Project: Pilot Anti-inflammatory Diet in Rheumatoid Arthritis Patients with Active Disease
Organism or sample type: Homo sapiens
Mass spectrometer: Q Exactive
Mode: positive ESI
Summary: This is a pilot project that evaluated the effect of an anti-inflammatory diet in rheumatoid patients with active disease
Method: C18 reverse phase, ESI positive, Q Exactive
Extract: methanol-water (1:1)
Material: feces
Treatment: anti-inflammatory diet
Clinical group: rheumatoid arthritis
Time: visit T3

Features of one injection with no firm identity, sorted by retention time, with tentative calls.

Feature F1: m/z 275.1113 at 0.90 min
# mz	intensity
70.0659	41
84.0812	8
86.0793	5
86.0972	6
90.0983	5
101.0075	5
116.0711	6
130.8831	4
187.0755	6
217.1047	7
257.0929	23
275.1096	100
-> Low-mass fragments fit 116.0711 C5H10NO2+, 86.0972 C5H12N+, 84.0812 C5H10N+.

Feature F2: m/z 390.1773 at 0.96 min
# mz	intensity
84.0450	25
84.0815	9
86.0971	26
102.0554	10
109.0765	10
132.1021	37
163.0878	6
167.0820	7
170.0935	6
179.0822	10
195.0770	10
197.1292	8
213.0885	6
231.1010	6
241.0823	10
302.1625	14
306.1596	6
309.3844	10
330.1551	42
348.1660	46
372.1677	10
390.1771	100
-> Tentative composition C18H24N5O5+.
Assigned peaks: 84.0450 = C4H6NO+; 84.0815 = C5H10N+; 86.0971 = C5H12N+; 102.0554 = C4H8NO2+; 109.0765 = C6H9N2+; 132.1021 = C6H14NO2+; 163.0878 = C9H11N2O+; 167.0820 = C8H11N2O2+; 170.0935 = C7H12N3O2+; 179.0822 = C9H11N2O2+; 195.0770 = C9H11N2O3+ loss of C9H13N3O2; 197.1292 = C10H17N2O2+ loss of C8H7N3O3; 241.0823 = C10H13N2O5+ loss of C8H11N3; 302.1625 = C15H20N5O2+ loss of C3H4O3; 348.1660 = C16H22N5O4+ loss of C2H2O; 372.1677 = C18H22N5O4+ loss of H2O; 390.1771 = precursor

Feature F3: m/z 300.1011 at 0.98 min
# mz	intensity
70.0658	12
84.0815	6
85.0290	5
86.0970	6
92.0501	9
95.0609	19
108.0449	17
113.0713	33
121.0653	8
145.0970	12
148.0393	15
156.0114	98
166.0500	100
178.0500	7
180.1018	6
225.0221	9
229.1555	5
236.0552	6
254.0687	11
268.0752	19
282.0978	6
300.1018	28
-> C12H18N3O4S+; most likely C12H17N3O4S as [M+H]+. No structure assigned.
Assigned peaks: 70.0658 = C4H8N+; 84.0815 = C5H10N+; 85.0290 = C4H5O2+; 86.0970 = C5H12N+; 92.0501 = C6H6N+; 95.0609 = C5H7N2+; 108.0449 = C6H6NO+ loss of C6H12N2O3S; 113.0713 = C5H9N2O+ loss of C7H9NO3S; 121.0653 = C8H9O+ loss of C4H9N3O3S; 145.0970 = C6H13N2O2+ loss of C6H5NO2S; 148.0393 = C8H6NO2+ loss of C4H12N2O2S; 156.0114 = C6H6NO2S+ loss of C6H12N2O2; 166.0500 = C8H8NO3+ loss of C4H10N2OS; 178.0500 = C9H8NO3+ loss of C3H10N2OS; 180.1018 = C10H14NO2+ loss of C2H4N2O2S; 225.0221 = C10H9O4S+ loss of C2H9N3; 268.0752 = C11H14N3O3S+ loss of CH4O; 300.1018 = precursor

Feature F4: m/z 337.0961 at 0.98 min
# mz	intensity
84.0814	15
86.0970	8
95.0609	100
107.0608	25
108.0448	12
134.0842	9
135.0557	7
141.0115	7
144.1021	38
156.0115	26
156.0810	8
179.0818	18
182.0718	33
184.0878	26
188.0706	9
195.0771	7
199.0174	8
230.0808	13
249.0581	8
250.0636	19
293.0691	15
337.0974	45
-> Tentative composition C14H17N4O4S+.
Assigned peaks: 84.0814 = C5H10N+; 86.0970 = C5H12N+; 95.0609 = C5H7N2+; 107.0608 = C6H7N2+; 108.0448 = C6H6NO+; 135.0557 = C7H7N2O+; 141.0115 = C5H5N2OS+ loss of C9H12N2O3; 156.0115 = C6H6NO2S+ loss of C8H11N3O2; 156.0810 = C11H10N+ loss of C3H7N3O4S; 179.0818 = C9H11N2O2+ loss of C5H6N2O2S; 182.0718 = C11H8N3+ loss of C3H9NO4S; 184.0878 = C11H10N3+ loss of C3H7NO4S; 188.0706 = C11H10NO2+ loss of C3H7N3O2S; 195.0771 = C9H11N2O3+ loss of C5H6N2OS; 199.0174 = C7H7N2O3S+ loss of C7H10N2O; 230.0808 = C13H12NO3+ loss of CH5N3OS; 337.0974 = precursor

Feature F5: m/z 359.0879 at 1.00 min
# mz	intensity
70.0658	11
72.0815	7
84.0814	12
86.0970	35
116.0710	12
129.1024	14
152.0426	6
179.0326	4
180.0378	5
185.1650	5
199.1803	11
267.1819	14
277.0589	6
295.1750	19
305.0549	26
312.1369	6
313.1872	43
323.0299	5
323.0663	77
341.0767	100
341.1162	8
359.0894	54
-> Precursor loses 2 H2O to 323.0663. Low-mass fragments fit 129.1024 C6H13N2O+, 116.0710 C5H10NO2+, 86.0970 C5H12N+, 84.0814 C5H10N+, 72.0815 C4H10N+, 70.0658 C4H8N+.

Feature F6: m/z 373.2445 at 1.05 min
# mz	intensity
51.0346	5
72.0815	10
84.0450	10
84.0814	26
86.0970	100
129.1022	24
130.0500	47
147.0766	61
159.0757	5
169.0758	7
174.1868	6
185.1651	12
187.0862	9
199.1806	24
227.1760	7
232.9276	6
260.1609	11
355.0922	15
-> Tentatively Ile-Ile-Gln, CCC(C)C(N)C(=O)NC(C(=O)NC(CCC(N)=O)C(=O)O)C(C)CC or a related isomer (C17H32N4O5, [M+H]+).
Assigned peaks: 72.0815 = C4H10N+; 84.0450 = C4H6NO+; 84.0814 = C5H10N+; 86.0970 = C5H12N+; 129.1022 = C6H13N2O+; 130.0500 = C5H8NO3+; 147.0766 = C5H11N2O3+; 159.0757 = C6H11N2O3+; 169.0758 = C11H9N2+; 185.1651 = C10H21N2O+ loss of C7H12N2O4; 187.0862 = C11H11N2O+ loss of C6H22N2O4; 199.1806 = C11H23N2O+ loss of C6H10N2O4; 227.1760 = C12H23N2O2+ loss of C5H10N2O3; 260.1609 = C11H22N3O4+ loss of C6H11NO
Candidates for C17H32N4O5 [M+H]+, with the chance of each: Ile-Ile-Gln, CCC(C)C(N)C(=O)NC(C(=O)NC(CCC(N)=O)C(=O)O)C(C)CC, p=0.12; Ile-Leu-Gln, CCC(C)C(N)C(=O)NC(CC(C)C)C(=O)NC(CCC(N)=O)C(=O)O, p=0.04; Leu-Leu-Gln, CC(C)CC(N)C(=O)NC(CC(C)C)C(=O)NC(CCC(N)=O)C(=O)O, p=0.03; not listed, p=0.81

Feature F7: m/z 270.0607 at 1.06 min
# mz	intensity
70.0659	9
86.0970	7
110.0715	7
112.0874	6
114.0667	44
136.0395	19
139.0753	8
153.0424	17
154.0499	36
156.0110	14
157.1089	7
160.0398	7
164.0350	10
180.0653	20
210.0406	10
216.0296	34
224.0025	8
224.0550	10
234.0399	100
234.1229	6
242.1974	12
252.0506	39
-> Likely O=C(O)CC(Nc1cc(C(=O)O)ccc1O)C(=O)O (C11H11NO7, [M+H]+).
Assigned peaks: 70.0659 = C4H8N+ loss of C7H4O7; 136.0395 = C7H6NO2+ loss of C4H6O5; 139.0753 = C8H11O2+ loss of C3HNO5; 153.0424 = C7H7NO3+•; 154.0499 = C7H8NO3+ (*Nc1cc(C(=O)O)ccc1O); 160.0398 = C9H6NO2+ loss of C2H6O5; 164.0350 = C8H6NO3+ loss of C3H6O4; 180.0653 = C9H10NO3+ loss of C2H2O4; 210.0406 = C9H8NO5+ (*C(Nc1cc(C(=O)O)ccc1O)C(=O)O); 216.0296 = C11H6NO4+ loss of 3 H2O; 224.0550 = C10H10NO5+ loss of CH2O2; 234.0399 = C11H8NO5+ loss of 2 H2O; 252.0506 = C11H10NO6+ loss of H2O
Candidates for C11H11NO7 [M+H]+, with the chance of each: O=C(O)CC(Nc1cc(C(=O)O)ccc1O)C(=O)O, p=0.79; not listed, p=0.21

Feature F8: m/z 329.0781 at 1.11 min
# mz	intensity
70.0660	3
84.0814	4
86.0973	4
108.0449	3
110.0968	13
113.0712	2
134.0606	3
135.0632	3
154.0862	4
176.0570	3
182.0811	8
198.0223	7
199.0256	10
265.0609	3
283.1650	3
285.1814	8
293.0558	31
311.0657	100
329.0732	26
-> C16H13N2O6+; most likely C16H12N2O6 as [M+H]+. No structure assigned.
Assigned peaks: 293.0558 = C16H9N2O4+ loss of 2 H2O; 311.0657 = C16H11N2O5+ loss of H2O
Candidates for C16H12N2O6 [M+H]+, with the chance of each: Actinocin, Cc1c2oc3c(C)ccc(C(=O)O)c3nc-2c(C(=O)O)c(N)c1=O, p=0.21; O=C(O)c1cc(N=CC=Nc2ccc(O)c(C(=O)O)c2)ccc1O, p=0.11; O=C(O)c1cccc(N=CC=Nc2cccc(C(=O)O)c2O)c1O, p=0.07; O=C(O)c1cc(C=NN=Cc2ccc(O)c(C(=O)O)c2)ccc1O, p=0.06; not listed, p=0.55

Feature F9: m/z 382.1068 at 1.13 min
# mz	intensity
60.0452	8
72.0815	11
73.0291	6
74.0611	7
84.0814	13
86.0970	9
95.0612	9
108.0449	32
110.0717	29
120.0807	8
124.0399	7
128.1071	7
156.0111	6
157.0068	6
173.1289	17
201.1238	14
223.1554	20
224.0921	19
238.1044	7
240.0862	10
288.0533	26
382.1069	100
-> C16H20N3O6S+; most likely C16H19N3O6S as [M+H]+. No structure assigned. Likely class: Benzene and substituted derivatives. This scan alone may not settle the call.
Assigned peaks: 60.0452 = C2H6NO+; 72.0815 = C4H10N+; 73.0291 = C3H5O2+; 74.0611 = C3H8NO+; 84.0814 = C5H10N+; 86.0970 = C5H12N+; 95.0612 = C5H7N2+; 108.0449 = C6H6NO+; 110.0717 = C5H8N3+; 120.0807 = C8H10N+; 124.0399 = C6H6NO2+; 128.1071 = C7H14NO+; 156.0111 = C6H6NO2S+; 157.0068 = C5H5N2O2S+; 224.0921 = C11H14NO4+ loss of C5H6N2O2S; 240.0862 = C11H14NO5+ loss of C5H6N2OS; 288.0533 = C11H14NO6S+ loss of C5H6N2; 382.1069 = precursor
Candidates for C16H19N3O6S [M+H]+, with the chance of each: O=S(=O)(Nc1ccccn1)c1ccc(NC2OCC(O)C(O)C2O)cc1 (in silico), p=0.18; O=S(=O)(Nc1ccccn1)c1ccc(N=CC(O)C(O)C(O)CO)cc1, p=0.04; not listed, p=0.78

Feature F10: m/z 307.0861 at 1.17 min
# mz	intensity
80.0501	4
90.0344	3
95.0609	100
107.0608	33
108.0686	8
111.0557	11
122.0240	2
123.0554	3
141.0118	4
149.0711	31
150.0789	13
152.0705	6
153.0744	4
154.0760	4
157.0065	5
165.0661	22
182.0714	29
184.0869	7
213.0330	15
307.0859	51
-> Tentative composition C13H15N4O3S+.
Assigned peaks: 95.0609 = C5H7N2+; 107.0608 = C6H7N2+; 111.0557 = C5H7N2O+ loss of C8H8N2O2S; 149.0711 = C8H9N2O+ loss of C5H6N2O2S; 150.0789 = C8H10N2O+•; 152.0705 = C8H10NO2+ loss of C5H5N3OS; 157.0065 = C5H5N2O2S+ loss of C8H10N2O; 165.0661 = C8H9N2O2+ loss of C5H6N2OS; 182.0714 = C11H8N3+ loss of C2H7NO3S; 184.0869 = C11H10N3+ loss of C2H5NO3S; 213.0330 = C8H9N2O3S+ loss of C5H6N2; 307.0859 = precursor

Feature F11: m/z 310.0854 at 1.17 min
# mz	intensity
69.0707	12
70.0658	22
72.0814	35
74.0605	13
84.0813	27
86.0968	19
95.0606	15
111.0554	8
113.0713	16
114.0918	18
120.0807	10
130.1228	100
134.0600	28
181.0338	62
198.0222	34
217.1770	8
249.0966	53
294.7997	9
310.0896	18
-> Composition C13H16N3O4S+; not identified further. Another ion of the same compound would help confirm this.
Assigned peaks: 69.0707 = C5H9+; 70.0658 = C4H8N+; 72.0814 = C4H10N+; 74.0605 = C3H8NO+; 84.0813 = C5H10N+; 86.0968 = C5H12N+; 95.0606 = C5H7N2+; 111.0554 = C5H7N2O+ loss of C8H9NO3S; 113.0713 = C5H9N2O+ loss of C8H7NO3S; 114.0918 = C6H12NO+ loss of C7H4N2O3S; 120.0807 = C8H10N+ loss of C5H6N2O4S; 134.0600 = C8H8NO+ loss of C5H8N2O3S; 198.0222 = C8H8NO3S+ loss of C5H8N2O; 310.0896 = precursor

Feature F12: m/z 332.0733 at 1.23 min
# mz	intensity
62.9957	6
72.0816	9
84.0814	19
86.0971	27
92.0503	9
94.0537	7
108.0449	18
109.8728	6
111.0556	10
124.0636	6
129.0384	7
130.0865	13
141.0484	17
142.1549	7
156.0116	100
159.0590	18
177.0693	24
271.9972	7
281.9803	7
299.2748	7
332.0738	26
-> Ranked ion formulas (unconfirmed): C12H18N3O4S2+, score 0.25. Low-mass fragments fit 130.0865 C6H12NO2+, 111.0556 C5H7N2O+, 108.0449 C6H6NO+, 86.0971 C5H12N+, 84.0814 C5H10N+.

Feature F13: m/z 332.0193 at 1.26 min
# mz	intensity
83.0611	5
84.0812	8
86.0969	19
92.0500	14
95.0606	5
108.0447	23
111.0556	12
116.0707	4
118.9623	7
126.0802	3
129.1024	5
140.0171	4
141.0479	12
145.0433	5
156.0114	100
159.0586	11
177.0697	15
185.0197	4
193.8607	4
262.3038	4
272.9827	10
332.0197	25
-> Low-mass fragments fit 129.1024 C6H13N2O+, 111.0556 C5H7N2O+, 108.0447 C6H6NO+, 92.0500 C6H6N+, 86.0969 C5H12N+, 84.0812 C5H10N+.

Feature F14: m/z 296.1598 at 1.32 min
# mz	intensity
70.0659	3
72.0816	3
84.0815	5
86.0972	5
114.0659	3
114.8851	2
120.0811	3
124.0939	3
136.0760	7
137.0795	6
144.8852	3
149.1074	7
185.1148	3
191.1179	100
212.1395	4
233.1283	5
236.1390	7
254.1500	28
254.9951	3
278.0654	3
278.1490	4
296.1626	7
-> Tentative composition C14H22N3O4+.
Assigned peaks: 84.0815 = C5H10N+; 86.0972 = C5H12N+; 136.0760 = C8H10NO+ loss of C6H12N2O3; 149.1074 = C9H13N2+ loss of C5H9NO4; 191.1179 = C11H15N2O+ loss of C3H7NO3; 233.1283 = C13H17N2O2+ loss of CH5NO2; 236.1390 = C12H18N3O2+ loss of C2H4O2; 254.1500 = C12H20N3O3+ loss of C2H2O; 296.1626 = precursor

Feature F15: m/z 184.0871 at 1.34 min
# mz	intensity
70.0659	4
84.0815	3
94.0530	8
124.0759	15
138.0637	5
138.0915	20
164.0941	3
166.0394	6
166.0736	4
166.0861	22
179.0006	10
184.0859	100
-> Unknown.

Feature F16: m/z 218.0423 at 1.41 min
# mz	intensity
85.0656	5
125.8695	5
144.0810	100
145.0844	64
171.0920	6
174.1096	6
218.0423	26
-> Composition C9H9NNaO4+; not identified further. Another ion of the same compound would help confirm this. Much of the strong signal is not assigned to this ion.

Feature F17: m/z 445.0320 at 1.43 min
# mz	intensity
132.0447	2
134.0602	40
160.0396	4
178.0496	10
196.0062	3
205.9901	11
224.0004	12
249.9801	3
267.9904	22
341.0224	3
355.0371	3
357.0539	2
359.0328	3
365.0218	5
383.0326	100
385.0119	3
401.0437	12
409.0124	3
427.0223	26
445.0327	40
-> Precursor loses H2O to 427.0223, CO2 to 401.0437.

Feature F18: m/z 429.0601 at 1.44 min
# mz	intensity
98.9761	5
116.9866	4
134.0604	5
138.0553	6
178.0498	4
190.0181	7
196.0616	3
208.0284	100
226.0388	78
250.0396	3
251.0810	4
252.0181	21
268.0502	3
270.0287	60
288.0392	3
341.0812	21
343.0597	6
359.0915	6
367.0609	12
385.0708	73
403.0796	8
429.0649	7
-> Precursor loses CO2 to 385.0708. Low-mass fragments fit 138.0553 C7H8NO2+.

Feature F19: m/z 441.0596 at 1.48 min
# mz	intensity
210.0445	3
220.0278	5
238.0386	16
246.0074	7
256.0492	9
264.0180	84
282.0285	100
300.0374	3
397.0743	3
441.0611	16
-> Ranked ion formulas (unconfirmed): C20H14ClN4O6+, score 0.11.

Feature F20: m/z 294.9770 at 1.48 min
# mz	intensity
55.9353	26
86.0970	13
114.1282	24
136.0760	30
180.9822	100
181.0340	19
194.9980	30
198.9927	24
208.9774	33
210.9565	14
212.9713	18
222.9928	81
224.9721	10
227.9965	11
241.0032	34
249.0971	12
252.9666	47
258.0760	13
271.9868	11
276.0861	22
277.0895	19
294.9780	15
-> Probably not a sample metabolite as such: iron adduct ion, FeC10H9NO6+.

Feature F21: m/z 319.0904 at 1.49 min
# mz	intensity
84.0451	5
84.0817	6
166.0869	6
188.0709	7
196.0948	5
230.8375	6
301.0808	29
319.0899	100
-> Ranked ion formulas (unconfirmed): C13H16N2NaO6+, score 0.45. Precursor loses H2O to 301.0808. Low-mass fragments fit 166.0869 C9H12NO2+, 84.0451 C4H6NO+.

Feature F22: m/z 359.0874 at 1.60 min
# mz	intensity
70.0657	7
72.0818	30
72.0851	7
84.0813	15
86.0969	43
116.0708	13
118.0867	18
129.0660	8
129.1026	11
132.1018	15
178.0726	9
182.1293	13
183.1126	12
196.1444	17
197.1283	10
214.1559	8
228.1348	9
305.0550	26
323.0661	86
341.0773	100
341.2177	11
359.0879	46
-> Ranked ion formulas (unconfirmed): C17H15N2O7+, score 0.88. Top candidate: [M+H]+ of C17H14N2O7. If C17H15N2O7+: fragment formulas: 341.0773 C17H13N2O6+, 323.0661 C17H11N2O5+, 305.0550 C17H9N2O4+, 129.0660 C5H9N2O2+, 70.0657 C4H8N+. Precursor loses H2O to 341.0773, 2 H2O to 323.0661.
